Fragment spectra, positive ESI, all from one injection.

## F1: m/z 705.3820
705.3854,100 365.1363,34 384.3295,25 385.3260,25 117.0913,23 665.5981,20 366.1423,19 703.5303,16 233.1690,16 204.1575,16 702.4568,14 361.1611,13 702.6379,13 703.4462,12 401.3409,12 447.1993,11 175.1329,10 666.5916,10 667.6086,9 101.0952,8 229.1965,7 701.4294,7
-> Ion formula probably C36H58NaO12+. This scan alone may not settle the call. Retention 8.1 min.

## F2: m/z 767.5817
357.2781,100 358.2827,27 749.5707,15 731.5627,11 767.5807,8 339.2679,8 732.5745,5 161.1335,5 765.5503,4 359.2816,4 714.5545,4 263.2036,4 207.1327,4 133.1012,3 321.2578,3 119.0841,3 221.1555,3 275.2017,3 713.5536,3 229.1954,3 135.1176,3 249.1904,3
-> Losses from the precursor: H2O to 749.5707, 2 H2O to 731.5627. Tentatively CC(CCC(=O)OC1CCC2(C)C(CCC3C2CC(O)C2(C)C(C(C)CCC(=O)O)CCC32)C1)C1CCC2C3CCC4CC(O)CCC4(C)C3CC(O)C12C or a related isomer (C48H78O7, [M+H]+). Likely class: Steroids and steroid derivatives. Retention 8.1 min.
Possible structures for C48H78O7 [M+H]+ (probability): CC(CCC(=O)OC1CCC2(C)C(C1)CC(O)C1C2CCC2(C)C(C(C)CCC(=O)O)CCC12)C1CCC2C3C(O)CC4CC(O)CCC4(C)C3CCC12C: 12%; CC(CCC(=O)OC1CCC2(C)C(CCC3C2CC(O)C2(C)C(C(C)CCC(=O)O)CCC32)C1)C1CCC2C3CCC4CC(O)CCC4(C)C3CC(O)C12C: 8%; CC(CCC(=O)O)C1CCC2C3C(O)CC4CC(OC(=O)CCC(C)C5CCC6C7CCC8CC(O)CCC8(C)C7CC(O)C56C)CCC4(C)C3CCC12C: 3%; CC(CCC(=O)OC1CCC2(C)C(C1)CC(O)C1C2CCC2(C)C(C(C)CCC(=O)O)CCC12)C1CCC2C3CC(O)C4CC(O)CCC4(C)C3CCC12C: 3%; CC(CCC(=O)OC1CC2CC(O)CCC2(C)C2CCC3(C)C(C(C)CCC(=O)O)CCC3C12)C1CCC2C3C(O)CC4CC(O)CCC4(C)C3CCC12C: 3%; none of these: 71%

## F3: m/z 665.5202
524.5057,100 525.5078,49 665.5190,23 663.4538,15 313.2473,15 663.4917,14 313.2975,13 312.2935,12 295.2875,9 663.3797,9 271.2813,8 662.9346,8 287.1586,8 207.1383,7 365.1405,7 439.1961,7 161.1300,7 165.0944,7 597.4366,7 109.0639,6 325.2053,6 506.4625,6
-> C35H74N2O7P+; most likely C35H73N2O7P as [M+H]+. No structure assigned. This scan alone may not settle the call. Retention 8.1 min.

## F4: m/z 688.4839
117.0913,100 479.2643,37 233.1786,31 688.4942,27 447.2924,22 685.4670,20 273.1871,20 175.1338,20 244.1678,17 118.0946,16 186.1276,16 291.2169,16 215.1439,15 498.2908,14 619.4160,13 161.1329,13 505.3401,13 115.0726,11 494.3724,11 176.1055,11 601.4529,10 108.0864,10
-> Small ions: 161.1329 C12H17+, 117.0913 C6H13O2+. No confident formula. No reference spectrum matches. Retention 8.0 min.

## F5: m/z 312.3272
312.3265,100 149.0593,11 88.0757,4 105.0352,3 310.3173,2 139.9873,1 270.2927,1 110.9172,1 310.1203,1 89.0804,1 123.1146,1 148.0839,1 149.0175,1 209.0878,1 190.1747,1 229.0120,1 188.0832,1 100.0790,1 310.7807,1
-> The ion is C20H42NO+. This scan alone may not settle the call. Retention 8.0 min.

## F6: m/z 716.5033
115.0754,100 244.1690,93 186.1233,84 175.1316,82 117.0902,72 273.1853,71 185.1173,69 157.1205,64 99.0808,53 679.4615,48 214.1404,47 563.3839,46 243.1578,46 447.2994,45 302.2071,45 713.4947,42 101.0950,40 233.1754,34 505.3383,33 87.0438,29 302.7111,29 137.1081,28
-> Small ions: 137.1081 C8H13N2+, 115.0754 C6H11O2+, 99.0808 C6H11O+, 87.0438 C4H7O2+. No confident formula. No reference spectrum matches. Retention 8.3 min.

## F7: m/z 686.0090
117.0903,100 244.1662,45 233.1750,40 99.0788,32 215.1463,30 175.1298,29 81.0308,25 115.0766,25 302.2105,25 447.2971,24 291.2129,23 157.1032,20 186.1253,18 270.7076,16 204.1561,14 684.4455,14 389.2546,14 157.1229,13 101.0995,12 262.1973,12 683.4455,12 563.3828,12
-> Small ions: 157.1229 C9H17O2+. No confident formula. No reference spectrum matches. Retention 8.0 min.

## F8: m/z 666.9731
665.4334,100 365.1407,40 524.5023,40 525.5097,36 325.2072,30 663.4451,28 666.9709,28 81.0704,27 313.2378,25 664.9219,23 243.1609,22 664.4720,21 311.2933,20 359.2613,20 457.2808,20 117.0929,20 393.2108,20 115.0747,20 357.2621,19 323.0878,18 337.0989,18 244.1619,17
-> Small ions: 81.0704 C6H9+. No confident formula. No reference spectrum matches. Retention 7.9 min.

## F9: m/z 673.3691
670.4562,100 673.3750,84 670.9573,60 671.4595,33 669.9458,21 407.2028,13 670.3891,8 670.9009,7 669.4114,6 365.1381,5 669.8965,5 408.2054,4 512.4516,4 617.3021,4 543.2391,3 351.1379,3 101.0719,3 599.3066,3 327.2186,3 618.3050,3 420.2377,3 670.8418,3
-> Ion formula probably C39H54NaO8+. Another ion of the same compound would help confirm this. Much of the strong signal is not assigned to this ion. Retention 7.9 min.

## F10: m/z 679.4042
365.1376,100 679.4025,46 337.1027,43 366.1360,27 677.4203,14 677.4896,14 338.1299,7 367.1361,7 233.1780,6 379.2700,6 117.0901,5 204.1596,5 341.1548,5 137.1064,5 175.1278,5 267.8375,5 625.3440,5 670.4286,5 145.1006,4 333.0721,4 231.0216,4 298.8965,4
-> Ion formula probably C37H59O11+. This scan alone may not settle the call. Retention 7.9 min.

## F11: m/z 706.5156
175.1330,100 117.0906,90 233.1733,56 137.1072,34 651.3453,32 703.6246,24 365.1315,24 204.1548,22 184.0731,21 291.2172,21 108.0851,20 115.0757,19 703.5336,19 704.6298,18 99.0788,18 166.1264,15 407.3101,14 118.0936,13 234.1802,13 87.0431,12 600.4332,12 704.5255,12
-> Small ions: 137.1072 C8H13N2+, 115.0757 C6H11O2+. No confident formula. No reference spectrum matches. Retention 8.2 min.

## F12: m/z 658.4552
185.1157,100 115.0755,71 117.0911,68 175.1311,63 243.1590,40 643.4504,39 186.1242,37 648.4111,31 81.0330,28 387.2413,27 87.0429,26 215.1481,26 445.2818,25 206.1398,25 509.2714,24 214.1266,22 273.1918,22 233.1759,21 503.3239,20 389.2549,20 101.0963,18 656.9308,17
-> Small ions: 117.0911 C6H13O2+, 115.0755 C6H11O2+, 101.0963 C6H13O+. No confident formula. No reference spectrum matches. Retention 7.9 min.

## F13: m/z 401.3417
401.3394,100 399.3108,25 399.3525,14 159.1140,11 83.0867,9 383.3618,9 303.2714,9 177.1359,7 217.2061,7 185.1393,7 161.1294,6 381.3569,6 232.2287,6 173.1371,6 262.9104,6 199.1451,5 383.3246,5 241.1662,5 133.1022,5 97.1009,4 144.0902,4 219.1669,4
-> Ion formula probably C27H45O2+. Retention 8.1 min.

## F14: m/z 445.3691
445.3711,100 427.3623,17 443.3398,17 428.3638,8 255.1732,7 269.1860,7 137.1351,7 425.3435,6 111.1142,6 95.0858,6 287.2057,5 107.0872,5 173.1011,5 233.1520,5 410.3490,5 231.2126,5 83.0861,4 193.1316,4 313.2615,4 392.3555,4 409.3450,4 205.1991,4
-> Small ions: 95.0858 C7H11+, 83.0861 C6H11+. No confident formula. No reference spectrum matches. Retention 7.9 min.

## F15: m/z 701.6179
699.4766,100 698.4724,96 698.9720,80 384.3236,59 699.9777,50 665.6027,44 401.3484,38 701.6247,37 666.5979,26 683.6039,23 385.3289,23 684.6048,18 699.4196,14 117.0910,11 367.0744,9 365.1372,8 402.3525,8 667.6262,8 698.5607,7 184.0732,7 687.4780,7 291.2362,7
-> The ion is C44H81N2O4+. This scan alone may not settle the call. Much of the strong signal is not assigned to this ion. Retention 8.1 min.

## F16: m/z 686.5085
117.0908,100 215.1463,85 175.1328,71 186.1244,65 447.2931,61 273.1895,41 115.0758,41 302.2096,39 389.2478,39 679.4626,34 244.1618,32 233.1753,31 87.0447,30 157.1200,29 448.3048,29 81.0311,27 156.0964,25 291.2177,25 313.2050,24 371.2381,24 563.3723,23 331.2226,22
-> Small ions: 117.0908 C6H13O2+, 115.0758 C6H11O2+, 87.0447 C4H7O2+. No confident formula. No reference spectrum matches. Retention 8.1 min.

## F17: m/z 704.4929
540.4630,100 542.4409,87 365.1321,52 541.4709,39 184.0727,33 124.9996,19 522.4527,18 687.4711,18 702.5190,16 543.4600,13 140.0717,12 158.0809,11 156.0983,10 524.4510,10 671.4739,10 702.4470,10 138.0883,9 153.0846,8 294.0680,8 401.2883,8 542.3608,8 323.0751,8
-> Losses from the precursor: C6H10O5 to 542.4409. No confident formula. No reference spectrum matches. Retention 7.9 min.

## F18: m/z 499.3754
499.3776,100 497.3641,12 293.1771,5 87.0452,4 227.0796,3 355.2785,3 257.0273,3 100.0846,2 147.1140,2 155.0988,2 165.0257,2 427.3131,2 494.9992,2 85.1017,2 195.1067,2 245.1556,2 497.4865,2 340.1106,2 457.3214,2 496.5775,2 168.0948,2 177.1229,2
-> Ion formula probably C30H52NaO4+. This scan alone may not settle the call. Retention 7.9 min.

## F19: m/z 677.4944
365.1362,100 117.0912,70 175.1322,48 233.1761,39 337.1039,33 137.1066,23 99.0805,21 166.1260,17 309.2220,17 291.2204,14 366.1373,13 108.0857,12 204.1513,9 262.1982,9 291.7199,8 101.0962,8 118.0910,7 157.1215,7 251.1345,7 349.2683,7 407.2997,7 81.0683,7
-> Small ions: 117.0912 C6H13O2+, 101.0962 C6H13O+, 99.0805 C6H11O+. No confident formula. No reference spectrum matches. Retention 8.0 min.

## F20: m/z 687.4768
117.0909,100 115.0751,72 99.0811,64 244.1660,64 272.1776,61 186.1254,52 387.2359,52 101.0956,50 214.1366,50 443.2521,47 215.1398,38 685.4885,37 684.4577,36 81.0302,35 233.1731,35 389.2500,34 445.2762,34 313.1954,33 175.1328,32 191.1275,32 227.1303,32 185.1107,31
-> Small ions: 117.0909 C6H13O2+, 115.0751 C6H11O2+, 99.0811 C6H11O+. No confident formula. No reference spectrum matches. Retention 8.1 min.

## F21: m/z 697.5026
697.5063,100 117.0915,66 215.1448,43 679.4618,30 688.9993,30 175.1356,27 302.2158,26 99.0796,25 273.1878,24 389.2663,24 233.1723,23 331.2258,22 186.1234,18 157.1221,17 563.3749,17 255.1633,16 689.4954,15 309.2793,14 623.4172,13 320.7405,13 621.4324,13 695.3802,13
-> Small ions: 157.1221 C9H17O2+, 117.0915 C6H13O2+. No confident formula. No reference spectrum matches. Retention 8.0 min.

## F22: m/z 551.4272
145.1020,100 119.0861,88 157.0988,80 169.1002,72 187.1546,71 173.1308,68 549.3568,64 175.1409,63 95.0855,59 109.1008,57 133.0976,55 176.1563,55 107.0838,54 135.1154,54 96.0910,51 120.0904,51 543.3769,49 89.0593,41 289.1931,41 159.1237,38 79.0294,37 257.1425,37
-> The ion is C40H55O+. This scan alone may not settle the call. Retention 8.2 min.

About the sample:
Species: Homo sapiens
Instrument: maXis
Material: feces
Data set: Danone fermentation study
